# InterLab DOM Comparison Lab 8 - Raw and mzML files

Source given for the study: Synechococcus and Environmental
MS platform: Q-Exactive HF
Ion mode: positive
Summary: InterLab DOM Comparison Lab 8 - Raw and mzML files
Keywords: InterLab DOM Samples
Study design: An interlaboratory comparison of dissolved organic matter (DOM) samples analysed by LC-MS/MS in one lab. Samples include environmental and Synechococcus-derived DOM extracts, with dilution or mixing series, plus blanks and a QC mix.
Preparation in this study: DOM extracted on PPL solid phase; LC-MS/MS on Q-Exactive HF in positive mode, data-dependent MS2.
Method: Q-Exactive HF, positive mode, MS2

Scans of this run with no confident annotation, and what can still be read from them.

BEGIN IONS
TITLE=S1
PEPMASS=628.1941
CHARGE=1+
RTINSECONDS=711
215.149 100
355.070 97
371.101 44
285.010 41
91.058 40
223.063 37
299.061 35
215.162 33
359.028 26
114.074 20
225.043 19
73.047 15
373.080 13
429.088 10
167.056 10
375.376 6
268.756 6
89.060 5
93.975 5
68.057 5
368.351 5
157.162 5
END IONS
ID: Reads as siloxane background ion. Estimated probability 0.95.

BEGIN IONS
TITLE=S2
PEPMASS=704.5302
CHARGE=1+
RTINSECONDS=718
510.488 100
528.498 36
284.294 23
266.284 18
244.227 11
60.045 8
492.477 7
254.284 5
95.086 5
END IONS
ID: Tentatively Alpha-Galactouronosylceramide II, CCCCCCCCCCCCCCCC(O)C(COC1OC(C(=O)O)C(O)C(O)C1O)NC(=O)C(O)CCCCCCCCCCCC or a related isomer (C38H73NO10, [M+H]+). Class: Sphingolipids. Estimated probability 0.70.
Candidates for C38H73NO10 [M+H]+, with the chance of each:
  Alpha-Galactouronosylceramide II, CCCCCCCCCCCCCCCC(O)C(COC1OC(C(=O)O)C(O)C(O)C1O)NC(=O)C(O)CCCCCCCCCCCC: 70%
  not listed: 30%
Peak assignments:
  528.498 C32H66NO4+
  510.488 C32H64NO3+
  284.294 C18H38NO+
  266.284 C18H36N+
  254.284 C17H36N+
  244.227 C14H30NO2+
  95.086 C7H11+
  60.045 C2H6NO+

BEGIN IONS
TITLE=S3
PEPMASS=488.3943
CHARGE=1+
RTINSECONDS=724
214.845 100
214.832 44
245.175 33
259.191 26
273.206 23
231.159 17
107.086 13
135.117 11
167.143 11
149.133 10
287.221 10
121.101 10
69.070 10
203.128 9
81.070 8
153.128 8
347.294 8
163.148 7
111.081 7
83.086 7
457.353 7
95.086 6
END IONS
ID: Tentative composition C27H54NO6+. Estimated probability 0.60.
Peak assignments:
  457.353 C26H49O6+
  273.206 C15H29O4+
  259.191 C14H27O4+
  245.175 C13H25O4+
  231.159 C12H23O4+
  203.128 C10H19O4+
  167.143 C11H19O+
  163.148 C12H19+
  153.128 C10H17O+
  149.133 C11H17+
  135.117 C10H15+
  121.101 C9H13+
  111.081 C7H11O+
  107.086 C8H11+
  95.086 C7H11+
  83.086 C6H11+
  81.070 C6H9+
  69.070 C5H9+

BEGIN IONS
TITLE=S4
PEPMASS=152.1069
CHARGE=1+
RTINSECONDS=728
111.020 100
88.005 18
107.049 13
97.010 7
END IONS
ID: Tentative composition C9H14NO+. Some main peaks are unassigned, so the spectrum may be mixed.

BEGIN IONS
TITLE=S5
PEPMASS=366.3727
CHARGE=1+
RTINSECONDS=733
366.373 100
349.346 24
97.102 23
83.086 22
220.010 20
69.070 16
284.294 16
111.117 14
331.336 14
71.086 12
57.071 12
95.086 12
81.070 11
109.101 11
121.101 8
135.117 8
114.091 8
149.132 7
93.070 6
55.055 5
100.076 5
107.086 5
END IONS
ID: Composition C24H48NO+; not identified further. Estimated probability 0.99.
Peak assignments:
  366.373 precursor
  331.336 C24H43+
  149.132 C11H17+
  135.117 C10H15+
  121.101 C9H13+
  114.091 C6H12NO+
  111.117 C8H15+
  109.101 C8H13+
  107.086 C8H11+
  100.076 C5H10NO+
  97.102 C7H13+
  95.086 C7H11+
  93.070 C7H9+
  83.086 C6H11+
  81.070 C6H9+
  71.086 C5H11+
  69.070 C5H9+
  57.071 C4H9+
  55.055 C4H7+

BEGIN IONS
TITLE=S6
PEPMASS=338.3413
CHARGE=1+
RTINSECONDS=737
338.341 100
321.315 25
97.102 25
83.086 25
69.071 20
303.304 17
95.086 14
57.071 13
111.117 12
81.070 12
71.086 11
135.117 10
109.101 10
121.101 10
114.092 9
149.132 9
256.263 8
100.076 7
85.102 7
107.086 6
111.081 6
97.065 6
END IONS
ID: Likely formula C22H43NO ([M+H]+, ion C22H44NO+). Class: Fatty Acyls. Estimated probability 0.95.
Peak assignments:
  338.341 precursor
  321.315 C22H41O+
  256.263 C16H34NO+
  149.132 C11H17+
  135.117 C10H15+
  121.101 C9H13+
  114.092 C6H12NO+
  111.117 C8H15+
  111.081 C7H11O+
  109.101 C8H13+
  107.086 C8H11+
  100.076 C5H10NO+
  97.102 C7H13+
  97.065 C6H9O+
  95.086 C7H11+
  85.102 C6H13+
  83.086 C6H11+
  81.070 C6H9+
  71.086 C5H11+
  69.071 C5H9+
  57.071 C4H9+

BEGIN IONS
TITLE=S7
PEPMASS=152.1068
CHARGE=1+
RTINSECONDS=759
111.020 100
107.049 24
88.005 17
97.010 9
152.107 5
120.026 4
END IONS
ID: Tentative composition C9H14NO+. Some main peaks are unassigned, so the spectrum may be mixed.

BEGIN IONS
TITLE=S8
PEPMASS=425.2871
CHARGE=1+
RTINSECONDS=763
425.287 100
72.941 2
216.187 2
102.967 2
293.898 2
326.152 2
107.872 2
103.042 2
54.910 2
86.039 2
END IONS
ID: Tentative composition C22H42NaO6+.

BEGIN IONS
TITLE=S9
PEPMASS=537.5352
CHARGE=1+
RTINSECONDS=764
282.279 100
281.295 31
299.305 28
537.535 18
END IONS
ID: [M+H]+ of C34H68N2O2; probably N-[2-(hexadecanoylamino)ethyl]hexadecanamide, CCCCCCCCCCCCCCCC(=O)NCCNC(=O)CCCCCCCCCCCCCCC or a near isomer. Estimated probability 0.73.
Candidates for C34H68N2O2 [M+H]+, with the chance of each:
  N-[2-(hexadecanoylamino)ethyl]hexadecanamide, CCCCCCCCCCCCCCCC(=O)NCCNC(=O)CCCCCCCCCCCCCCC: 73%
  2-hexyl-N-[2-(2-hexyldecanoylamino)ethyl]decanamide, CCCCCCCCC(CCCCCC)C(=O)NCCNC(=O)C(CCCCCC)CCCCCCCC: 4%
  not listed: 23%
Peak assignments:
  537.535 precursor
  282.279 C18H36NO+
  281.295 C18H37N2+

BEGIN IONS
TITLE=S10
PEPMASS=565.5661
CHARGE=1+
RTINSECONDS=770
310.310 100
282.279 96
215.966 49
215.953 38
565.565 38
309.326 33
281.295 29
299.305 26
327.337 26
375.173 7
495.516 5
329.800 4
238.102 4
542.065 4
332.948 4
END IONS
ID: Likely formula C36H72N2O2 ([M+H]+, ion C36H73N2O2+). Estimated probability 0.75.
Candidates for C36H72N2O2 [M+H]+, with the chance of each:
  N-[2-(hexadecanoylamino)ethyl]octadecanamide, CCCCCCCCCCCCCCCCCC(=O)NCCNC(=O)CCCCCCCCCCCCCCC: 37%
  N-[4-(hexadecanoylamino)butyl]hexadecanamide, CCCCCCCCCCCCCCCC(=O)NCCCCNC(=O)CCCCCCCCCCCCCCC: 18%
  not listed: 45%
Peak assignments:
  565.565 precursor
  495.516 C33H67O2+
  327.337 C20H43N2O+
  310.310 C20H40NO+
  309.326 C20H41N2+
  282.279 C18H36NO+
  281.295 C18H37N2+

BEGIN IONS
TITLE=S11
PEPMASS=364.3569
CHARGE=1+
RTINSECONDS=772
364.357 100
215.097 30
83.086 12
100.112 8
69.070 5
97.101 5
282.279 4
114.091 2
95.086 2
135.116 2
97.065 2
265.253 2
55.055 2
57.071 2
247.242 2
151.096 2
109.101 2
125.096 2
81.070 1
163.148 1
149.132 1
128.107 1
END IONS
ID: Composition C24H46NO+; not identified further.

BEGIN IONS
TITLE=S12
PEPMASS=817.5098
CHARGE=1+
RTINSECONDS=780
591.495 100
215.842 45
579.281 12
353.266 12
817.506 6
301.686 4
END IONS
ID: Tentatively the lipid SQDG 32:0 (C41H78O12S, [M+Na]+). Another ion of the same compound would help confirm this. Estimated probability 0.62.
Peak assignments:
  817.506 precursor
  579.281 C25H48NaO11S+
  353.266 C19H38NaO4+

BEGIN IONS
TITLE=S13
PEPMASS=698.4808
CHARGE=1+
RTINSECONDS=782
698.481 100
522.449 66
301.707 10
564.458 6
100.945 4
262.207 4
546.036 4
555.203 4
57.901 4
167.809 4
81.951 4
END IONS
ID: Likely formula C36H69NO10 ([M+Na]+, ion C36H69NNaO10+). Another ion of the same compound would help confirm this. Estimated probability 0.89.
Peak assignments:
  698.481 precursor
  522.449 C30H61NNaO4+

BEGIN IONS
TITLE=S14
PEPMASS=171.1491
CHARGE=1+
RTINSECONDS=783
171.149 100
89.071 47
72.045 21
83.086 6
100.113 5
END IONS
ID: Likely formula C9H18N2O ([M+H]+, ion C9H19N2O+). Estimated probability 0.90.
Candidates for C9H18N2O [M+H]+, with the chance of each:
  3-Cyclohexyl-1,1-dimethylurea, CN(C)C(=O)NC1CCCCC1: 28%
  not listed: 72%
Peak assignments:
  171.149 precursor
  100.113 C6H14N+
  89.071 C3H9N2O+
  83.086 C6H11+
  72.045 C3H6NO+

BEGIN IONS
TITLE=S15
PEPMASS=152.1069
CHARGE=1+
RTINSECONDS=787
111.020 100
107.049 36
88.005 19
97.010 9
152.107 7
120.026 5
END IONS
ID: Tentative composition C9H14NO+. Some main peaks are unassigned, so the spectrum may be mixed.
